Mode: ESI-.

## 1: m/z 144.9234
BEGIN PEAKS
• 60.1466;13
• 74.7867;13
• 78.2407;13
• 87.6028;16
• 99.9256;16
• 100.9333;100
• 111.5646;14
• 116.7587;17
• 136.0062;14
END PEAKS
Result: Likely inorganic or metal-containing ion. This scan alone may not settle the call. Observed at 28.1 min. CE 25.

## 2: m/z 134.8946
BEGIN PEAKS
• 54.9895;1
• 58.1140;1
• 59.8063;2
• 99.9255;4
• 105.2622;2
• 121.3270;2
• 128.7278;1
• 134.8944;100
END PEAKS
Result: Likely inorganic or metal-containing ion. This scan alone may not settle the call. Observed at 29.3 min. CE 25.

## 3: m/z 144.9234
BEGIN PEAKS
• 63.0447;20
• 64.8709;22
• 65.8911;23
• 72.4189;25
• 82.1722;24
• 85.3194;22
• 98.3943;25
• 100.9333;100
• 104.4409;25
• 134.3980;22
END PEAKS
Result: Likely inorganic or metal-containing ion. This scan alone may not settle the call. Observed at 29.3 min. CE 25.

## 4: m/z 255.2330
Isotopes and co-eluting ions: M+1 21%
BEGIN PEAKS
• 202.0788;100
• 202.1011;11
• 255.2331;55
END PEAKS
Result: Likely formula C16H32O2 ([M-H]-, ion C16H31O2-). Some main peaks are unassigned, so the spectrum may be mixed. Observed at 29.3 min. CE 25.

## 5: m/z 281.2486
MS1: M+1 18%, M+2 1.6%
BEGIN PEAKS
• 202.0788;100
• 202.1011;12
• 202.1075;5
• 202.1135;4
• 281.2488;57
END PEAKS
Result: Composition C18H33O2-; not identified further. Some main peaks are unassigned, so the spectrum may be mixed. Observed at 29.7 min. CE 25.

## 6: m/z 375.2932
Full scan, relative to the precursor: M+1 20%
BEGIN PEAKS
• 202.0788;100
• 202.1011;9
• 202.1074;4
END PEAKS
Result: Candidate ion formulas, none certain: C21H43O3S-, score 0.26. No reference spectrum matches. Observed at 29.7 min. CE 25.

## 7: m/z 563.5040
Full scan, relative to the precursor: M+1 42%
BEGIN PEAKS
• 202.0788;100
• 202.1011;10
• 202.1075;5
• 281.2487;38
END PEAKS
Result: Composition C36H67O4-; not identified further. Observed at 29.7 min. CE 25.

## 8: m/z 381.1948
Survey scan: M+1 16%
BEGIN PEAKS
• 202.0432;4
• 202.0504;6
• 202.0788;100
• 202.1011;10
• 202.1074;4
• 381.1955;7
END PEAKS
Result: Candidate ion formulas, none certain: C19H30N2O4P-, score 0.40. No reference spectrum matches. Observed at 32.0 min. CE 25.

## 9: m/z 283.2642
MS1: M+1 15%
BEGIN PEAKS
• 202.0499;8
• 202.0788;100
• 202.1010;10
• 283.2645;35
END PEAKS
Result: Likely formula C18H36O2 ([M-H]-, ion C18H35O2-). Some main peaks are unassigned, so the spectrum may be mixed. Observed at 32.1 min. CE 25.

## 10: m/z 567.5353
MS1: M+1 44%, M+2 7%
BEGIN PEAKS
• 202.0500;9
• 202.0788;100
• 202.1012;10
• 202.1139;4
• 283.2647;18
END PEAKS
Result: Ion formula probably C36H71O4-. Observed at 32.1 min. CE 25.

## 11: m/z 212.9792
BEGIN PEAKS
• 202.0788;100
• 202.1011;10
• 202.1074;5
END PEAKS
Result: Composition C4F7O2-; not identified further. Some main peaks are unassigned, so the spectrum may be mixed. Observed at 33.6 min. CE 25.

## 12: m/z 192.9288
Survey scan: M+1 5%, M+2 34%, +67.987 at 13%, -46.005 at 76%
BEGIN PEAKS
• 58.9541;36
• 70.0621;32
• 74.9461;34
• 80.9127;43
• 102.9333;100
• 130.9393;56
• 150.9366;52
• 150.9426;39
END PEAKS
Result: Likely inorganic or metal-containing ion. Observed at 35.3 min. CE 25.

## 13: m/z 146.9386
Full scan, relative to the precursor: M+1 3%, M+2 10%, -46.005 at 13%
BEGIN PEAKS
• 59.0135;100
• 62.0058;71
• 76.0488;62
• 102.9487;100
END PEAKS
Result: Likely inorganic or metal-containing ion. This scan alone may not settle the call. Observed at 35.5 min. CE 25.

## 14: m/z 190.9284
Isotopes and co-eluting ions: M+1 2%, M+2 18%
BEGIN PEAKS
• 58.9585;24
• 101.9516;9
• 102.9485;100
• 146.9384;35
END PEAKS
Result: Likely inorganic or metal-containing ion. Observed at 35.7 min. CE 25.

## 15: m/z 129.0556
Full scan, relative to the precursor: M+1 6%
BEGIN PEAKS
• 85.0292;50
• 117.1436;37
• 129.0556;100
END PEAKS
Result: Likely formula C6H10O3 ([M-H]-, ion C6H9O3-). This scan alone may not settle the call. Observed at 36.6 min. CE 25.
Peak assignments: 85.0292 C4H5O2- loss of C2H4O; 129.0556 C6H9O3- (precursor)
Possible structures for C6H10O3 [M-H]- (probability): 2-Oxohexanoic acid, CCCCC(=O)C(=O)O: 0.31; 4-hydroxy-2-methylidenepentanoic acid, C=C(CC(C)O)C(=O)O: 0.04; other: 0.65

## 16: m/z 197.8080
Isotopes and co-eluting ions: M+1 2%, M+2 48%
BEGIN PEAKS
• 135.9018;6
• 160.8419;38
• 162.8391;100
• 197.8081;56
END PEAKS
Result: Likely inorganic or metal-containing ion. Observed at 37.5 min. CE 25.

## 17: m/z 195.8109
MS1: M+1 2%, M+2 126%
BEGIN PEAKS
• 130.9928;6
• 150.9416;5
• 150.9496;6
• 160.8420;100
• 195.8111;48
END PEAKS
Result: Likely inorganic or metal-containing ion. Observed at 37.5 min. CE 25.

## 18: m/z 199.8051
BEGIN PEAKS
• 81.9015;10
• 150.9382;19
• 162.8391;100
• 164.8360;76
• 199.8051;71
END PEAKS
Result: Likely inorganic or metal-containing ion. Observed at 37.5 min. CE 25.

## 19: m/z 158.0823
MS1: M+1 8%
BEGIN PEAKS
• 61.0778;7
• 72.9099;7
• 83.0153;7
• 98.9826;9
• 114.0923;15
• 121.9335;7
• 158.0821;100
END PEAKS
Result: Composition C7H12NO3-; not identified further. Observed at 38.4 min. CE 25.

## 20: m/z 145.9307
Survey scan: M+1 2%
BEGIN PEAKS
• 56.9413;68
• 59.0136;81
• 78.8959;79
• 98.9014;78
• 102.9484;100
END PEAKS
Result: Likely inorganic or metal-containing ion. Observed at 39.0 min. CE 25.

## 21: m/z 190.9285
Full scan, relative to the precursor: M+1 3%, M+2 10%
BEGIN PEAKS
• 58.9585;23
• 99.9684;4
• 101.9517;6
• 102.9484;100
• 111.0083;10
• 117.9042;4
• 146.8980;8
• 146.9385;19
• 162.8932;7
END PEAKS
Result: Likely inorganic or metal-containing ion. Observed at 39.2 min. CE 25.

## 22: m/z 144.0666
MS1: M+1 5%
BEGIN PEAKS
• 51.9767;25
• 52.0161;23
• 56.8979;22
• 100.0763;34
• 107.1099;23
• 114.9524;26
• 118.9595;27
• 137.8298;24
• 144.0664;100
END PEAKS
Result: Ion formula probably C6H10NO3-. Observed at 39.5 min. CE 25.

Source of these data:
Source: Homo sapiens
Acquired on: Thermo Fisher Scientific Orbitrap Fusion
Material: infant stool
Extract: methanol
Clinical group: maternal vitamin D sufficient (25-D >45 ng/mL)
Sample metadata: chromatography: Reversed phase; Phenomenex Luna C18 (100 mm x 1 mm, 3-micron, 100 angstrom Pore); sample source: Infant Stool MS Ionization
Project: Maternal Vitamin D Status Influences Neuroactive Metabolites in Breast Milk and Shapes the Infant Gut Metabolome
